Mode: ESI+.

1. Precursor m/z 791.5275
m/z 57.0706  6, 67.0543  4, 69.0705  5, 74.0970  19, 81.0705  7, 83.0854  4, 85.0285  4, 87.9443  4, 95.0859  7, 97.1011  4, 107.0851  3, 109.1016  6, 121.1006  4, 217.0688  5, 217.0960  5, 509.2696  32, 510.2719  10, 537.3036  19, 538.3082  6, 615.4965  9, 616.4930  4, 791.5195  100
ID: Precursor loses C6H8O6 to 615.4965. Small ions: 109.1016 C8H13+, 97.1011 C7H13+, 95.0859 C7H11+, 85.0285 C4H5O2+, 83.0854 C6H11+, 74.0970 C4H12N+, 67.0543 C5H7+. RT 719 s.

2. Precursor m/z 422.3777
m/z 57.0706  2 "C4H9+", 69.0704  1 "C5H9+", 71.0861  1 "C5H11+", 74.0969  1 "C4H12N+", 85.1016  1 "C6H13+", 89.0602  3, 106.0654  1 "C7H8N+", 120.0809  2 "C8H10N+", 133.0859  1, 134.0965  3 "C9H12N+", 148.1121  6 "C10H14N+", 162.1277  3 "C11H16N+", 176.1440  1 "C12H18N+", 322.2519  2, 323.2575  1, 336.2682  16 "C24H34N+ (C6H14 lost)", 337.2715  4, 350.2823  1, 351.2903  1, 364.3011  1 "C26H38N+ (C4H10 lost)", 365.3055  1, 422.3776  100 "C30H48N+ (precursor)"
ID: Composition C30H48N+; not identified further. Likely class: Benzene and substituted derivatives. This scan alone may not settle the call. RT 717 s.

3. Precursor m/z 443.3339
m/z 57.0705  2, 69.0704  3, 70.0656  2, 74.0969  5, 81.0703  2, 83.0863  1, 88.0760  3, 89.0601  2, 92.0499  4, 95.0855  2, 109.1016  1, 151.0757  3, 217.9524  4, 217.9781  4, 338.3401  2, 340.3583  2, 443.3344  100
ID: Small ions: 151.0757 C9H11O2+, 109.1016 C8H13+, 95.0855 C7H11+, 92.0499 C6H6N+, 89.0601 C4H9O2+, 88.0760 C4H10NO+, 81.0703 C6H9+, 74.0969 C4H12N+, 70.0656 C4H8N+, 69.0704 C5H9+. RT 718 s.

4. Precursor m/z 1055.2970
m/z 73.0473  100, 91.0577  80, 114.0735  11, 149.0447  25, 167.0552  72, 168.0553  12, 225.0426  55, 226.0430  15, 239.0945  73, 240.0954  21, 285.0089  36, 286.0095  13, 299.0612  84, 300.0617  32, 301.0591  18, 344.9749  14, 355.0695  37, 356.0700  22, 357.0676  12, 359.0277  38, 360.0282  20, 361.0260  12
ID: Reads as siloxane background ion. RT 718 s.

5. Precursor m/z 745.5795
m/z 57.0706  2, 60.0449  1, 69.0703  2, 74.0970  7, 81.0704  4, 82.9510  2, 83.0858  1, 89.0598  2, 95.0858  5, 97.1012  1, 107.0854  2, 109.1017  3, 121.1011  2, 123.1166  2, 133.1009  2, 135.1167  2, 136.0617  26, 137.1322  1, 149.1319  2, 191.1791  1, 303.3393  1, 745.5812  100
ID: Small ions: 137.1322 C10H17+, 136.0617 C5H6N5+, 109.1017 C8H13+, 107.0854 C8H11+, 97.1012 C7H13+, 95.0858 C7H11+, 89.0598 C4H9O2+, 83.0858 C6H11+, 81.0704 C6H9+, 74.0970 C4H12N+, 69.0703 C5H9+, 60.0449 C2H6NO+. RT 719 s.

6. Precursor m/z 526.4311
m/z 57.0705  14 "C4H9+", 67.0546  5 "C5H7+", 69.0704  11 "C5H9+", 71.0859  6 "C5H11+", 74.0971  17, 76.0398  5, 81.0703  7 "C6H9+", 83.0860  7 "C6H11+", 87.0444  4, 89.0602  100, 90.0632  5, 95.0857  9 "C7H11+", 97.1015  6 "C7H13+", 107.0853  5 "C8H11+", 109.1013  10 "C8H13+", 123.1167  5, 133.0858  47, 135.1164  3, 137.1331  4, 177.1117  8, 191.1783  5, 303.3427  4
ID: Tentative composition C27H60NO8+. Likely class: Organooxygen compounds. RT 717 s.
Structure candidates for C27H56O8 [M+NH4]+, most likely first: CCCCCCCCCCCCCOCCOCCOCCOCCOCCOCCOCCO 0.24 | CC(C)CCCCCCCCCCOCCOCCOCCOCCOCCOCCOCCO 0.03 | CCCCCCCCCCCC(C)OCCOCCOCCOCCOCCOCCOCCO (in silico) 0.03 | other 0.70

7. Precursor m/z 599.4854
m/z 55.0548  1 "C4H7+", 57.0704  5 "C4H9+", 59.0497  2 "C3H7O+", 60.0449  1, 69.0704  2 "C5H9+", 71.0861  3 "C5H11+", 74.0970  14, 81.0704  3 "C6H9+", 83.0861  2 "C6H11+", 85.1017  2 "C6H13+", 89.0602  15, 95.0857  3 "C7H11+", 97.1017  2 "C7H13+", 109.1013  2 "C8H13+", 121.1017  2, 133.0859  8, 135.1174  1, 149.1318  1 "C11H17+", 149.8662  1, 177.1128  2, 191.1790  2 "C14H23+", 599.4852  100 "C33H68NaO7+ (precursor)"
ID: Likely formula C33H68O7 ([M+Na]+, ion C33H68NaO7+). Likely class: Organooxygen compounds. This ion alone may not settle the call. RT 718 s.

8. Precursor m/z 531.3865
m/z 55.0548  2 "C4H7+", 57.0339  2 "C3H5O+", 57.0705  18 "C4H9+", 59.0413  5, 59.0497  9 "C3H7O+", 69.0703  3 "C5H9+", 71.0862  15 "C5H11+", 74.0970  8, 81.0702  4 "C6H9+", 83.0858  3 "C6H11+", 85.1018  9 "C6H13+", 89.0601  4, 95.0495  2 "C6H7O+", 95.0855  4 "C7H11+", 97.1016  2 "C7H13+", 109.1010  2 "C8H13+", 133.0860  4, 264.2694  5, 303.3295  6, 322.2754  4, 531.3865  100 "C27H56NaO8+ (precursor)"
ID: Likely formula C27H56O8 ([M+Na]+, ion C27H56NaO8+). Likely class: Organooxygen compounds. This ion alone may not settle the call. RT 718 s.

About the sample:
Source given for the study: environmental samples
MS platform: Q Exactive HF
Preparation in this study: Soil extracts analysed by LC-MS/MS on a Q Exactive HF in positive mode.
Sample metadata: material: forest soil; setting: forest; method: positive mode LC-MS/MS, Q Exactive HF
Dataset: Tuebingen Forest Soil Meta-Metabolome
